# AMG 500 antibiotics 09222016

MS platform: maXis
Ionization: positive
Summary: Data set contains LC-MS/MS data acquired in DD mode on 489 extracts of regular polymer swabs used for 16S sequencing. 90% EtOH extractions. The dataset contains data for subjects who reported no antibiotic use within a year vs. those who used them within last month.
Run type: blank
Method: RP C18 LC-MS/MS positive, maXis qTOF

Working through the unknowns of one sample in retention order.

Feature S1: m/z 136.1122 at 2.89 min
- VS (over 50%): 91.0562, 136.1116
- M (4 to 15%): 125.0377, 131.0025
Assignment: Composition C9H14N+; not identified further.

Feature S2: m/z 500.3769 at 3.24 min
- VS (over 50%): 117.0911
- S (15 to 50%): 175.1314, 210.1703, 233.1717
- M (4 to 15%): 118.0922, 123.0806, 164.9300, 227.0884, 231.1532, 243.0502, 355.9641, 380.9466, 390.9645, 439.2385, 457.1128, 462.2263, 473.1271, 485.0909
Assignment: Best ion formula, uncertain: C24H54NO9+. A better scan would help confirm this. Much of the strong signal is not assigned to this ion.

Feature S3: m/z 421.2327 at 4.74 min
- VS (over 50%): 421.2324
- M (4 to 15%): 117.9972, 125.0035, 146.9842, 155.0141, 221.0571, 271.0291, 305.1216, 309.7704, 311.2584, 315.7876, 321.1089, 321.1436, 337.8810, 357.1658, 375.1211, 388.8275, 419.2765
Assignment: Best ion formula, uncertain: C18H39NaO7P+.

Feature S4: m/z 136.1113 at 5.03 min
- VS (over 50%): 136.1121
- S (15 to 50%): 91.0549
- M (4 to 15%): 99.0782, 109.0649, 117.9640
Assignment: Best ion formula, uncertain: C9H14N+. Estimated probability 0.54.
Peak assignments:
  m/z 136.1121 C9H14N+ (precursor)
  m/z 91.0549 C7H7+ (C2H7N lost)

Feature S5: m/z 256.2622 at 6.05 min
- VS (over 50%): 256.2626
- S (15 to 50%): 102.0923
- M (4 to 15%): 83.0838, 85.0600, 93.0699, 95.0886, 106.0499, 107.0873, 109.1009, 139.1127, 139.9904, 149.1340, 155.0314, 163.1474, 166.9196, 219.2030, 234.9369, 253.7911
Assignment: Best ion formula, uncertain: C16H34NO+. A better scan would help confirm this.

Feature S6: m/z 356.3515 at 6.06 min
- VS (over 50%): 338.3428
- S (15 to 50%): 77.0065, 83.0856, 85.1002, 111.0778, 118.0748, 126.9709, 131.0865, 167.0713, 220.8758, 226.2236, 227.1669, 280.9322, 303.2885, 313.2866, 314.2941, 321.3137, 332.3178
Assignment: Composition C22H46NO2+; not identified further. Much of the strong signal is not assigned to this ion.

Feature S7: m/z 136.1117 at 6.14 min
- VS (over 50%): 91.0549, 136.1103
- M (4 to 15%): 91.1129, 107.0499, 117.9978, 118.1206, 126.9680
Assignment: Losses from the precursor: C2H7N to 91.0549. Ranked ion formulas (unconfirmed): C9H14N+ 0.64. If right, neutral C9H13N, [M+H]+.

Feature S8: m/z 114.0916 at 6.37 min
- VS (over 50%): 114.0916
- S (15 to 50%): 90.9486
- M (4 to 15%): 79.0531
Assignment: Best ion formula, uncertain: C6H12NO+. May be an in-source fragment.

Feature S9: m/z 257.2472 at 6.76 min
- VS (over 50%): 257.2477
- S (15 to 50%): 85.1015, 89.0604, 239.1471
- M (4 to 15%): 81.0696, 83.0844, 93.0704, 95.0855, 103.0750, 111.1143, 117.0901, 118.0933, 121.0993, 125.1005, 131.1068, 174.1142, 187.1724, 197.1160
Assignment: Composition C16H33O2+; not identified further.

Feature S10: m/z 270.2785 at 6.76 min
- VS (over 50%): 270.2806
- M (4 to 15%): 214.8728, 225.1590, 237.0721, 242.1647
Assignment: Best ion formula, uncertain: C17H36NO+.

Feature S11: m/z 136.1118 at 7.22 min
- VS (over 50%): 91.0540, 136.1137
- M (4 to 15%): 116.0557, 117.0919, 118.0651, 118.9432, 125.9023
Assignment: Losses from the precursor: C2H7N to 91.0540. Ranked ion formulas (unconfirmed): C9H14N+ 0.32.

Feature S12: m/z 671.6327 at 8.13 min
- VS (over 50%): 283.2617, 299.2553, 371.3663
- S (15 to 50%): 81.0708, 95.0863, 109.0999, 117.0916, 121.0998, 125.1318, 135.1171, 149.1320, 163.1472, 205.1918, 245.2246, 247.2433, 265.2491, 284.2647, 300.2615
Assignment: Ion C45H83O3+, likely [M+H]+ of C45H82O3; structure open. Estimated probability 0.74.
Peak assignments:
  m/z 371.3663 C27H47+
  m/z 283.2617 C18H35O2+
  m/z 247.2433 C18H31+
  m/z 245.2246 C18H29+
  m/z 163.1472 C12H19+
  m/z 149.1320 C11H17+
  m/z 135.1171 C10H15+
  m/z 125.1318 C9H17+
  m/z 117.0916 C6H13O2+
  m/z 95.0863 C7H11+
  m/z 81.0708 C6H9+

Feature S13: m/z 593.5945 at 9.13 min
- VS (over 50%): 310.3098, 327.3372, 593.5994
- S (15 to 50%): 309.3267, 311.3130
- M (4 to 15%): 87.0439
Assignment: Tentatively CCCCCCCCCCCCCCCCCC(=O)NCCNC(=O)CCCCCCCCCCCCCCCCC or a related isomer (C38H76N2O2, [M+H]+). Likely class: Fatty Acyls. Estimated probability 0.52.
Peak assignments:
  m/z 593.5994 C38H77N2O2+ (precursor)
  m/z 327.3372 C20H43N2O+
  m/z 310.3098 C20H40NO+
  m/z 309.3267 C20H41N2+
  m/z 87.0439 C4H7O2+
Chance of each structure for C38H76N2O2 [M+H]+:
  CCCCCCCCCCCCCCCCCC(=O)NCCNC(=O)CCCCCCCCCCCCCCCCC: 0.43
  not listed: 0.57

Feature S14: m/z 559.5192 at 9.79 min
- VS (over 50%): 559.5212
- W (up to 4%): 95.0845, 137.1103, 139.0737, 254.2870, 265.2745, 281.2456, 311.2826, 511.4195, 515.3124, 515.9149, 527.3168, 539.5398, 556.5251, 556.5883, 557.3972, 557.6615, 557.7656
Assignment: Composition C34H68N2NaO2+; not identified further. Another ion of the same compound would help confirm this.

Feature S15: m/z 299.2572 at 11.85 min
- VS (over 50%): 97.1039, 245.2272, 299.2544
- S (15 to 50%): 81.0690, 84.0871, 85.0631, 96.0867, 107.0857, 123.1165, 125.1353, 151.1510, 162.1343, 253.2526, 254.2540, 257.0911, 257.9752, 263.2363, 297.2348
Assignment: Losses from the precursor: 2 H2O to 263.2363, CH2O2 to 253.2526.
